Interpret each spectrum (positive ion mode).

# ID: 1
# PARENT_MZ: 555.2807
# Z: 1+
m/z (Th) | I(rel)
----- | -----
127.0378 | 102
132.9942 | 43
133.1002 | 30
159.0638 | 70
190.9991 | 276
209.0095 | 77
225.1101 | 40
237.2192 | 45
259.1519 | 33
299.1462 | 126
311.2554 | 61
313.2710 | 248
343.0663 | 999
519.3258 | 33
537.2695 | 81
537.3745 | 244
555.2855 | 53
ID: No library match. Formula candidates: C25H47O11S+, score 0.18. Low-mass fragments fit 159.0638 C7H11O4+, 127.0378 C6H7O3+. RT = 10.1 min

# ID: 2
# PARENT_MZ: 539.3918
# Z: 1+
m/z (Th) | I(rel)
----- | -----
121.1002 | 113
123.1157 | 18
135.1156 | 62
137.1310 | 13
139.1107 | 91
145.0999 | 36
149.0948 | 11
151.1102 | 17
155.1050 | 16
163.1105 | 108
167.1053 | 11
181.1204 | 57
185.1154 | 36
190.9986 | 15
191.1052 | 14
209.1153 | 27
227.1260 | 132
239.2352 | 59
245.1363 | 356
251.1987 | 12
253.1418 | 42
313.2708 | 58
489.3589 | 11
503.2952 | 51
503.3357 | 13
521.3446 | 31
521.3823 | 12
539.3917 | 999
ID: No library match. Formula candidates: C31H55O7+, score 0.80. If right, neutral C31H54O7, [M+H]+. If C31H55O7+: peaks explained: 313.2708 C19H37O3+, 253.1418 C14H21O4+, 245.1363 C12H21O5+, 239.2352 C16H31O+, 227.1260 C12H19O4+, 209.1153 C12H17O3+, 191.1052 C12H15O2+, 185.1154 C10H17O3+, 181.1204 C11H17O2+, 163.1105 C11H15O+, 155.1050 C9H15O2+, 151.1102 C10H15O+, 145.0999 C11H13+, 139.1107 C9H15O+, 135.1156 C10H15+, 123.1157 C9H15+, 121.1002 C9H13+. RT = 10.0 min

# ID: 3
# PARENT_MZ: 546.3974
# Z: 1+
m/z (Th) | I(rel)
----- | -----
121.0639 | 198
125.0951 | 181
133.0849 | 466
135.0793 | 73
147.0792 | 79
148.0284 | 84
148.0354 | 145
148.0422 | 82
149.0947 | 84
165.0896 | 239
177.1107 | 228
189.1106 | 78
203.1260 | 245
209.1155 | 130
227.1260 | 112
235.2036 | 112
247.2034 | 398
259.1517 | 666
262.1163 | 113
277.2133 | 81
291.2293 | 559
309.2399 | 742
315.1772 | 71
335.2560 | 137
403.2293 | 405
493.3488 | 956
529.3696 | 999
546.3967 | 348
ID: Likely formula C29H52O8 ([M+NH4]+, ion C29H56NO8+). This scan alone may not settle the call. RT = 10.1 min.
Structure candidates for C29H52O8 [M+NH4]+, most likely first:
- 25% CCCCCCC(C)(C)c1ccc(OCCOCCOCCOCCOCCOCCOCCO)cc1
- 12% CCCCCCCCCc1ccc(OCCOCCOCCOCCOCCOCCOCCO)cc1
- 4% CCC(C)CCC(CC)c1ccc(OCCOCCOCCOCCOCCOCCOCCO)cc1
- 3% CC(C)CCCCCCc1ccc(OCCOCCOCCOCCOCCOCCOCCO)cc1
- 56% none of these
Assigned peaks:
- 546.3967 = C29H56NO8+ precursor
- 529.3696 = C29H53O8+ loss of NH3
- 493.3488 = C29H49O6+ loss of 2 H2O + NH3
- 403.2293 = C20H35O8+
- 315.1772 = C16H27O6+
- 309.2399 = C19H33O3+
- 291.2293 = C19H31O2+
- 277.2133 = C18H29O2+
- 259.1517 = C13H23O5+
- 247.2034 = C17H27O+
- 235.2036 = C16H27O+
- 227.1260 = C12H19O4+
- 209.1155 = C12H17O3+
- 203.1260 = C10H19O4+
- 189.1106 = C9H17O4+
- 165.0896 = C10H13O2+
- 149.0947 = C10H13O+
- 147.0792 = C10H11O+
- 135.0793 = C9H11O+
- 125.0951 = C8H13O+
- 121.0639 = C8H9O+

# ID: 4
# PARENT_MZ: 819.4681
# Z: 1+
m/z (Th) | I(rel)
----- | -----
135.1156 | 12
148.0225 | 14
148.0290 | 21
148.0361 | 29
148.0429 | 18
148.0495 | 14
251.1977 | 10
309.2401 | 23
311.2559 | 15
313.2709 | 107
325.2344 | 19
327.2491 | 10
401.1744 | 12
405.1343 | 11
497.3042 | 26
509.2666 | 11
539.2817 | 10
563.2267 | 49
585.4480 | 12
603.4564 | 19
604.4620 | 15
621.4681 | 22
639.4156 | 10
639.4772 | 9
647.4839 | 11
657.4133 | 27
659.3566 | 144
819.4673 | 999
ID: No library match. No confident formula. Low-mass fragments fit 135.1156 C10H15+. RT = 10.1 min

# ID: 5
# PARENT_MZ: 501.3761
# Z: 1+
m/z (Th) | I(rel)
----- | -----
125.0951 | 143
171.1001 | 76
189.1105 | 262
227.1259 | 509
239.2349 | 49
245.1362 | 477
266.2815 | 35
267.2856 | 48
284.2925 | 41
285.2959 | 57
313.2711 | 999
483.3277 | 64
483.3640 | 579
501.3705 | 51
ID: Best ion formula, uncertain: C28H53O7+. RT = 10.1 min.
Assigned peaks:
- 501.3705 = C28H53O7+ precursor
- 483.3640 = C28H51O6+ loss of H2O
- 313.2711 = C19H37O3+
- 245.1362 = C12H21O5+
- 239.2349 = C16H31O+
- 227.1259 = C12H19O4+
- 189.1105 = C9H17O4+
- 171.1001 = C9H15O3+
- 125.0951 = C8H13O+

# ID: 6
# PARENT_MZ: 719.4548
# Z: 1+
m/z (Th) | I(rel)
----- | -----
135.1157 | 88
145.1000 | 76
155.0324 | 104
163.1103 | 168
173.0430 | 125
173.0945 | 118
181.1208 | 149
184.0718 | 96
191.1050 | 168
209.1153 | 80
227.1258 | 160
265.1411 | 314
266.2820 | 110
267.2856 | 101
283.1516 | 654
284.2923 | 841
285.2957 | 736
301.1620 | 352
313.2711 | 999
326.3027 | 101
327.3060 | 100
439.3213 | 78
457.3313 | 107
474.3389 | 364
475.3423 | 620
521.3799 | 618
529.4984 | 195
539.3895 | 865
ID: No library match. No confident formula. Low-mass fragments fit 173.0430 C7H9O5+, 163.1103 C11H15O+, 155.0324 C7H7O4+, 145.1000 C11H13+, 135.1157 C10H15+. RT = 10.4 min

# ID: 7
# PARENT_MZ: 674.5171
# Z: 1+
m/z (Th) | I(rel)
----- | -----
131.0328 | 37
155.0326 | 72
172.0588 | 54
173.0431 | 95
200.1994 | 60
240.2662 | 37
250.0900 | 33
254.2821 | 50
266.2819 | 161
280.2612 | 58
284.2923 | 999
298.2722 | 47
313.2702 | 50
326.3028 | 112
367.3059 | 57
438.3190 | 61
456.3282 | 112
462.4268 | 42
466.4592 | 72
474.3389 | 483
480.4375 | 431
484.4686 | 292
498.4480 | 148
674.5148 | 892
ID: Best ion formula, uncertain: C37H72NO9+. RT = 10.3 min.
Assigned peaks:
- 674.5148 = C37H72NO9+ precursor
- 498.4480 = C30H60NO4+
- 484.4686 = C30H62NO3+
- 480.4375 = C30H58NO3+
- 474.3389 = C25H48NO7+
- 466.4592 = C30H60NO2+
- 462.4268 = C30H56NO2+
- 456.3282 = C25H46NO6+
- 326.3028 = C20H40NO2+
- 313.2702 = C19H37O3+
- 298.2722 = C18H36NO2+
- 284.2923 = C18H38NO+
- 280.2612 = C18H34NO+
- 266.2819 = C18H36N+
- 254.2821 = C17H36N+
- 200.1994 = C12H26NO+
- 173.0431 = C7H9O5+
- 172.0588 = C7H10NO4+
- 155.0326 = C7H7O4+

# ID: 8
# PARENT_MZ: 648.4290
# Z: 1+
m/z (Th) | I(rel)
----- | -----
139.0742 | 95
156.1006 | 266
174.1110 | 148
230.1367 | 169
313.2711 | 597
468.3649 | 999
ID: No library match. Formula candidates: C33H62NO11+, score 0.14. Precursor loses C6H12O6 to 468.3649. Low-mass fragments fit 174.1110 C8H16NO3+, 156.1006 C8H14NO2+, 139.0742 C8H11O2+. RT = 10.2 min

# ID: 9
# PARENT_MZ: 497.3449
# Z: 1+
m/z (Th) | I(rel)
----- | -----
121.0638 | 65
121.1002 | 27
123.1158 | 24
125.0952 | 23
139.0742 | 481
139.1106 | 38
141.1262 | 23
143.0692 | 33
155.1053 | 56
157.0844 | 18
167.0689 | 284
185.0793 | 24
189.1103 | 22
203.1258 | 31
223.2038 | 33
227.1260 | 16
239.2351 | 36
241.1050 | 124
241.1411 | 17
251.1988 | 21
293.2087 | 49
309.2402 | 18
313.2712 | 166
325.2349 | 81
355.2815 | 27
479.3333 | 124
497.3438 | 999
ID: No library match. Formula candidates: C28H49O7+, score 0.77; C29H45N4O3+, score 0.23. If right, neutral C28H48O7, [M+H]+. If C28H49O7+: main product ions: 479.3333 C28H47O6+, 355.2815 C21H39O4+, 325.2349 C19H33O4+, 313.2712 C19H37O3+, 293.2087 C18H29O3+, 251.1988 C16H27O2+, 241.1050 C12H17O5+, 239.2351 C16H31O+, 223.2038 C15H27O+, 203.1258 C10H19O4+, 189.1103 C9H17O4+, 185.0793 C9H13O4+, 167.0689 C9H11O3+, 155.1053 C9H15O2+, 143.0692 C7H11O3+, 141.1262 C9H17O+, 139.1106 C9H15O+, 139.0742 C8H11O2+, 125.0952 C8H13O+, 123.1158 C9H15+, 121.1002 C9H13+, 121.0638 C8H9O+. Precursor loses H2O to 479.3333. RT = 10.2 min

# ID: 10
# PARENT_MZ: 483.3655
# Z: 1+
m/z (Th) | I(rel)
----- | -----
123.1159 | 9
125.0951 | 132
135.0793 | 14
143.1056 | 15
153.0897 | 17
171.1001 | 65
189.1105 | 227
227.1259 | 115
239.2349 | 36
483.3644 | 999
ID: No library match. Formula candidates: C28H51O6+, score 0.67. If right, neutral C28H50O6, [M+H]+. If C28H51O6+: fragments: 239.2349 C16H31O+, 227.1259 C12H19O4+, 189.1105 C9H17O4+, 171.1001 C9H15O3+, 153.0897 C9H13O2+, 143.1056 C8H15O2+, 135.0793 C9H11O+, 125.0951 C8H13O+. RT = 10.0 min

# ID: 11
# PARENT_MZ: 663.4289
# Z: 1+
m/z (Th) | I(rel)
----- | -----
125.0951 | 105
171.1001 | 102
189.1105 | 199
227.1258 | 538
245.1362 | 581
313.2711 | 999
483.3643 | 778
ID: Likely formula C34H62O12 ([M+H]+, ion C34H63O12+). RT = 10.0 min.
Assigned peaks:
- 483.3643 = C28H51O6+
- 313.2711 = C19H37O3+
- 245.1362 = C12H21O5+
- 227.1258 = C12H19O4+
- 189.1105 = C9H17O4+
- 171.1001 = C9H15O3+
- 125.0951 = C8H13O+

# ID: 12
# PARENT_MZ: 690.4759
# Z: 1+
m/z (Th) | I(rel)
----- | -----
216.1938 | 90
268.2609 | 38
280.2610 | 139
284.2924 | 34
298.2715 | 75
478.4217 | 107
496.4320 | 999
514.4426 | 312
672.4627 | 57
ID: Best ion formula, uncertain: C36H68NO11+. RT = 10.3 min.
Assigned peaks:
- 672.4627 = C36H66NO10+ loss of H2O
- 514.4426 = C30H60NO5+
- 496.4320 = C30H58NO4+
- 478.4217 = C30H56NO3+
- 298.2715 = C18H36NO2+
- 280.2610 = C18H34NO+
- 216.1938 = C12H26NO2+

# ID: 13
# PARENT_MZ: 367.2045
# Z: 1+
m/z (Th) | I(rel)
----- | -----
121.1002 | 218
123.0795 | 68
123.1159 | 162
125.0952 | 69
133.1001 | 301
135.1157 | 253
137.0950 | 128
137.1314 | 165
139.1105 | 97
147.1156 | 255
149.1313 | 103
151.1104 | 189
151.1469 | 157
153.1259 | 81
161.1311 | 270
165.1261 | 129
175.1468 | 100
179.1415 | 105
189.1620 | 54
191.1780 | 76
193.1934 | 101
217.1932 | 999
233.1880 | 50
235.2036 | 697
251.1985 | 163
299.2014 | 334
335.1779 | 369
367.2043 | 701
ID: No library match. No confident formula. Precursor loses CH4O to 335.1779. Low-mass fragments fit 165.1261 C11H17O+, 161.1311 C12H17+, 153.1259 C10H17O+, 151.1469 C11H19+, 151.1104 C10H15O+, 149.1313 C11H17+, 147.1156 C11H15+, 139.1105 C9H15O+, 137.1314 C10H17+, 137.0950 C9H13O+, 135.1157 C10H15+, 133.1001 C10H13+, 125.0952 C8H13O+, 123.1159 C9H15+, 123.0795 C8H11O+, 121.1002 C9H13+. RT = 9.9 min

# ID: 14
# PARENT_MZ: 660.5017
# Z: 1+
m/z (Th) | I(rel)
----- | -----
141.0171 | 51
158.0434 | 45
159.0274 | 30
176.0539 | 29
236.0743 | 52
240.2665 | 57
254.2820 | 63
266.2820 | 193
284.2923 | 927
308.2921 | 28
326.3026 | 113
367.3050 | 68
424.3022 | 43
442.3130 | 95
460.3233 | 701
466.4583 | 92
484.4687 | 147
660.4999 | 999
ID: Likely formula C36H69NO9 ([M+H]+, ion C36H70NO9+). RT = 10.3 min.
Assigned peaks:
- 660.4999 = C36H70NO9+ precursor
- 484.4687 = C30H62NO3+
- 466.4583 = C30H60NO2+
- 460.3233 = C24H46NO7+
- 442.3130 = C24H44NO6+
- 326.3026 = C20H40NO2+
- 284.2923 = C18H38NO+
- 266.2820 = C18H36N+
- 254.2820 = C17H36N+
- 240.2665 = C16H34N+
- 236.0743 = C8H14NO7+
- 158.0434 = C6H8NO4+
- 141.0171 = C6H5O4+

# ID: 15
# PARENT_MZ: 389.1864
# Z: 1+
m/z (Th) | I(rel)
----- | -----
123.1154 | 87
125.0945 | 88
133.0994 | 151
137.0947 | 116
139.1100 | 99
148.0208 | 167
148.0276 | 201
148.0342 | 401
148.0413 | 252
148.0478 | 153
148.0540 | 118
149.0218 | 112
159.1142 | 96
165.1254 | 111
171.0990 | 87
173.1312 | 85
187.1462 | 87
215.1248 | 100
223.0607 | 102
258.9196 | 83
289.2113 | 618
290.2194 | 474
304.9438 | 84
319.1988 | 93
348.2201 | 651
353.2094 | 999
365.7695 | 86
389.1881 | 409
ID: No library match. No confident formula. Precursor loses HCl to 353.2094. Low-mass fragments fit 173.1312 C13H17+, 137.0947 C9H13O+, 123.1154 C9H15+. RT = 9.9 min

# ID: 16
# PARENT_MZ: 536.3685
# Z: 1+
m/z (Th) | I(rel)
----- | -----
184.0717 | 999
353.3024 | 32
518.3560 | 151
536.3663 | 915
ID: Likely formula C27H54NO7P ([M+H]+, ion C27H55NO7P+). RT = 10.3 min.
Assigned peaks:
- 536.3663 = C27H55NO7P+ precursor
- 518.3560 = C27H53NO6P+ loss of H2O
- 184.0717 = C5H15NO4P+

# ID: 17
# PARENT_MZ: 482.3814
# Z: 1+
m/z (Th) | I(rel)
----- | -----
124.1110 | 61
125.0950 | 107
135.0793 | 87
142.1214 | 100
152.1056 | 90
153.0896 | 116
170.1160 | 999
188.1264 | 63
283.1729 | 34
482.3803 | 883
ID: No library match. Formula candidates: C28H52NO5+, score 0.82. If C28H52NO5+: fragments: 188.1264 C9H18NO3+, 170.1160 C9H16NO2+, 153.0896 C9H13O2+, 152.1056 C9H14NO+, 142.1214 C8H16NO+, 135.0793 C9H11O+, 125.0950 C8H13O+, 124.1110 C8H14N+. RT = 10.3 min

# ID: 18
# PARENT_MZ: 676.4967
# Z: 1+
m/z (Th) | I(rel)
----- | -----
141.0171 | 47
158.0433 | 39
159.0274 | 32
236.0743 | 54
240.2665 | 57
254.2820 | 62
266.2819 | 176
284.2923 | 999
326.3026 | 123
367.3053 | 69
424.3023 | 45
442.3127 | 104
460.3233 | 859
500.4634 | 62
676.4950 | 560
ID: Likely formula C36H69NO10 ([M+H]+, ion C36H70NO10+). RT = 10.1 min.
Assigned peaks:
- 676.4950 = C36H70NO10+ precursor
- 500.4634 = C30H62NO4+
- 460.3233 = C24H46NO7+
- 442.3127 = C24H44NO6+
- 326.3026 = C20H40NO2+
- 284.2923 = C18H38NO+
- 266.2819 = C18H36N+
- 254.2820 = C17H36N+
- 240.2665 = C16H34N+
- 236.0743 = C8H14NO7+
- 141.0171 = C6H5O4+

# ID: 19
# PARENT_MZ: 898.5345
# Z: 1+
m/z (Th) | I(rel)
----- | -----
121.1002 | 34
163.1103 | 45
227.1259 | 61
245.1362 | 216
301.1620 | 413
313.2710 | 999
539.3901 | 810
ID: Likely formula C43H76O18 ([M+NH4]+, ion C43H80NO18+). RT = 10.0 min.
Assigned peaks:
- 539.3901 = C31H55O7+
- 313.2710 = C19H37O3+
- 301.1620 = C15H25O6+
- 245.1362 = C12H21O5+
- 227.1259 = C12H19O4+
- 163.1103 = C11H15O+

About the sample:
Listed for the study as a whole: Synechococcus, environmental samples
Instrument: Orbitrap Fusion
Preparation in this study: Solid-phase extraction (PPL) of marine DOM; LC-MS/MS in positive mode on an Orbitrap Fusion.
Method: positive mode MS2, Orbitrap Fusion
Material: algal extract
Study: DOM Interlab-LCMS 2021 - lab20
MassIVE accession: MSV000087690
